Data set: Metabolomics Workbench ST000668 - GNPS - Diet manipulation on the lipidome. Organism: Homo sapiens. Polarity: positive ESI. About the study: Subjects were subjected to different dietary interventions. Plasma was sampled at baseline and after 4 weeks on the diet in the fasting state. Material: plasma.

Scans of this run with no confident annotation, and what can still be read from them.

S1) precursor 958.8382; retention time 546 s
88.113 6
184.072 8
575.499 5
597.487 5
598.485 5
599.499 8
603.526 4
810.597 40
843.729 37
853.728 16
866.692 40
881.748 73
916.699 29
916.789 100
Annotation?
Mass differences fit C3H6 to 916.789. By mass alone: 88.113 C5H14N+.

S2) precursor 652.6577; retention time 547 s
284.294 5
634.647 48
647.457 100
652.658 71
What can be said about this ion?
Best ion formula, uncertain: C42H86NO3+.

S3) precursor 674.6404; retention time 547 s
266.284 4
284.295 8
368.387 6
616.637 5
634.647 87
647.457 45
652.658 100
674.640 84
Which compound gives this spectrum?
Best ion formula, uncertain: C42H85NNaO3+.

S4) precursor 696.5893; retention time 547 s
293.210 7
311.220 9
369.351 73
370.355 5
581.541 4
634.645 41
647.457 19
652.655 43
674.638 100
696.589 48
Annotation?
Best ion formula, uncertain: C45H78NO4+. Much of the strong signal is not assigned to this ion.

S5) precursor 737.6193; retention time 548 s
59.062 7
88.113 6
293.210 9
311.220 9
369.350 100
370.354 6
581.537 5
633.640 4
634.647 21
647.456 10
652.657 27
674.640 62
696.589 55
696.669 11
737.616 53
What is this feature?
Best ion formula, uncertain: C47H81N2O4+. Another ion of the same compound would help confirm this. Estimated probability 0.69.
Peaks:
m/z 737.616 C47H81N2O4+ precursor
m/z 696.589 C45H78NO4+ (C2H3N lost)
m/z 369.350 C27H45+
m/z 311.220 C18H31O4+
m/z 293.210 C18H29O3+
m/z 88.113 C5H14N+

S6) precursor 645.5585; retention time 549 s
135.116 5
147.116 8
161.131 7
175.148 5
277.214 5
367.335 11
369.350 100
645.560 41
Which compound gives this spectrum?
Tentatively the lipid CE 18:4 (C45H72O2, [M+H]+). Estimated probability 0.60.
Peaks:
m/z 645.560 C45H73O2+ precursor
m/z 369.350 C27H45+
m/z 367.335 C27H43+
m/z 175.148 C13H19+
m/z 161.131 C12H17+
m/z 147.116 C11H15+

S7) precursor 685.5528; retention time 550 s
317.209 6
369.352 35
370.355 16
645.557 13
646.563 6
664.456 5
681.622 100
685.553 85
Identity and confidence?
Best ion formula, uncertain: C45H74NaO3+. This scan alone may not settle the call.

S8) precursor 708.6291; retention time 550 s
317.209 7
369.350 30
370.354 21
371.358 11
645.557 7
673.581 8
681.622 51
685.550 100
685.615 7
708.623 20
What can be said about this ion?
Ion C47H82NO3+, likely [M+NH4]+ of C47H78O3; structure open. Much of the strong signal is not assigned to this ion.

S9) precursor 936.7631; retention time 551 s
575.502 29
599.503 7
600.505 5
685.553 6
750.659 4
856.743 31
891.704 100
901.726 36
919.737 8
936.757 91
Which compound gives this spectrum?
Mass differences fit H2O + NH3 to 901.726, C2H7N to 891.704.

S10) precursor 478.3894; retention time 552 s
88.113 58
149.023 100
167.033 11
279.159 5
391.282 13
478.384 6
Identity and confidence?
Best ion formula, uncertain: C29H52NO4+. Estimated probability 0.83.
Peaks:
m/z 478.384 C29H52NO4+ precursor
m/z 391.282 C24H39O4+ (C5H13N lost)
m/z 279.159 C16H23O4+ (C13H29N lost)
m/z 167.033 C8H7O4+
m/z 149.023 C8H5O3+
m/z 88.113 C5H14N+

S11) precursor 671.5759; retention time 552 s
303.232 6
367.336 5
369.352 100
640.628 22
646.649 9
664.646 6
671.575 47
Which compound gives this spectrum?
Likely the lipid CE 20:5 (C47H74O2, [M+H]+). Estimated probability 0.72.
Peaks:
m/z 671.575 C47H75O2+ precursor
m/z 369.352 C27H45+
m/z 367.336 C27H43+
m/z 303.232 C20H31O2+

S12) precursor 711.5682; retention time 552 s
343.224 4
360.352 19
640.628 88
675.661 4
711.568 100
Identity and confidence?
Composition C47H76NaO3+; not identified further. Another ion of the same compound would help confirm this. Much of the strong signal is not assigned to this ion.

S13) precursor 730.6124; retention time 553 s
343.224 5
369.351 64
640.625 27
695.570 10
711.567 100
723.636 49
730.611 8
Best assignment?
Composition C49H80NO3+; not identified further. This scan alone may not settle the call. Much of the strong signal is not assigned to this ion.

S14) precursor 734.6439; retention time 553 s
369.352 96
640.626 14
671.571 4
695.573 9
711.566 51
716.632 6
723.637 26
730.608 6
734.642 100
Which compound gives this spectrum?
Tentatively the lipid CE 22:4;O (C49H80O3, [M+NH4]+). This scan alone may not settle the call. Estimated probability 0.53.
Peaks:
m/z 734.642 C49H84NO3+ precursor
m/z 716.632 C49H82NO2+ (H2O lost)
m/z 671.571 C47H75O2+ (C2H9NO lost)
m/z 369.352 C27H45+

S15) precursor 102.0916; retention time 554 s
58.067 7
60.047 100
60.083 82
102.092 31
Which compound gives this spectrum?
Best ion formula, uncertain: C5H12NO+.
